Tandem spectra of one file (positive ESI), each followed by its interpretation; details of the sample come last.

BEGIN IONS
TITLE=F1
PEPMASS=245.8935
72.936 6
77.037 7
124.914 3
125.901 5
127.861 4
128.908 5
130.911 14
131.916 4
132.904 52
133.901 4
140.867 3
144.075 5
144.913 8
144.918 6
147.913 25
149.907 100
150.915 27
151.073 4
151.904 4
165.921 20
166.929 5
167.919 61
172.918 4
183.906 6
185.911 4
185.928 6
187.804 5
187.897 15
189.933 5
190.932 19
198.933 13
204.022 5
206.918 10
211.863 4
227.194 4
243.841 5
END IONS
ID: Reads as inorganic or metal-containing ion. Retention 869 s. Energy setting: 15.

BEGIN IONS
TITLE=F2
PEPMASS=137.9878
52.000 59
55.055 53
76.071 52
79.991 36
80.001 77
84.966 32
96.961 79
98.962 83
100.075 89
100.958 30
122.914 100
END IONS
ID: Reads as inorganic or metal-containing ion. A better scan would help confirm this. Retention 871 s. Energy setting: 15.

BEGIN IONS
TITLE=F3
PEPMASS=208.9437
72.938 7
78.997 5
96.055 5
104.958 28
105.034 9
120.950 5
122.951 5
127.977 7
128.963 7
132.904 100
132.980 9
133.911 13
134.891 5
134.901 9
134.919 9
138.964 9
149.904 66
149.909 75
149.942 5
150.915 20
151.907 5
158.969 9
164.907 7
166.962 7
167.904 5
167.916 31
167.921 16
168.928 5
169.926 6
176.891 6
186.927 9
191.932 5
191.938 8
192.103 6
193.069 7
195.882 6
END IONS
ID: Reads as inorganic or metal-containing ion. A better scan would help confirm this. Retention 877 s. Energy setting: 15.

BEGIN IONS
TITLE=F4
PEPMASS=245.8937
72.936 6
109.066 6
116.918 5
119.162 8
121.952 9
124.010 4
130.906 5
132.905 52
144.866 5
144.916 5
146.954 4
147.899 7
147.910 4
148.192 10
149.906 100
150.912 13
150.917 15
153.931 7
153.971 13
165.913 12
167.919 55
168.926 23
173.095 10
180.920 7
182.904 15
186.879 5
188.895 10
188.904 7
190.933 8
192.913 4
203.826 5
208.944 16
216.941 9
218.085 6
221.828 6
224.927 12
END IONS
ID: Reads as inorganic or metal-containing ion. A better scan would help confirm this. Retention 877 s. Energy setting: 15.

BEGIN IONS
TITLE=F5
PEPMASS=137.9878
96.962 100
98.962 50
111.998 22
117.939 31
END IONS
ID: Reads as inorganic or metal-containing ion. Retention 880 s. Energy setting: 15.

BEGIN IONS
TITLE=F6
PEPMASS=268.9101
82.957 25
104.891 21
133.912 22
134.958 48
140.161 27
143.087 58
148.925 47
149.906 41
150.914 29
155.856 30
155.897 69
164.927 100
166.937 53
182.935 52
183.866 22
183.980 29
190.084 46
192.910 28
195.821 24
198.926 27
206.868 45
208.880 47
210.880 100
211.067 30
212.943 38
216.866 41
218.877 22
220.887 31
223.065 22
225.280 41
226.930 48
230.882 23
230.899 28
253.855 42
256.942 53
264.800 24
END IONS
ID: No confident formula. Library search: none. Retention 885 s. Energy setting: 15.

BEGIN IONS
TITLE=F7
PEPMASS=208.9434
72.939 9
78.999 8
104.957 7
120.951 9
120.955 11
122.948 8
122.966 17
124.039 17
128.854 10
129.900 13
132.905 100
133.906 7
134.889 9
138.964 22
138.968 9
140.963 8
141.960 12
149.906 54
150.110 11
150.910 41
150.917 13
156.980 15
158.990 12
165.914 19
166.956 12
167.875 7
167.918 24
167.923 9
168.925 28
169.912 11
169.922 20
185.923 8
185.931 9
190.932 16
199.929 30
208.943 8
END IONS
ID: Reads as inorganic or metal-containing ion. A better scan would help confirm this. Retention 885 s. Energy setting: 15.

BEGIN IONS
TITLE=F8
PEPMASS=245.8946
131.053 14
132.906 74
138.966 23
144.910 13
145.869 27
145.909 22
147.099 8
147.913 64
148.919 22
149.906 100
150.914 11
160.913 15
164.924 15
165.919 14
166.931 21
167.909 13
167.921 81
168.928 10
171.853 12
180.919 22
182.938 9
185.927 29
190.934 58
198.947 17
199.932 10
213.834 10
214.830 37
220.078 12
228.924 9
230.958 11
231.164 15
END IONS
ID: Reads as inorganic or metal-containing ion. A better scan would help confirm this. Retention 886 s. Energy setting: 15.

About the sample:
Mass spectrometer: Waters SYNAPT G2-S
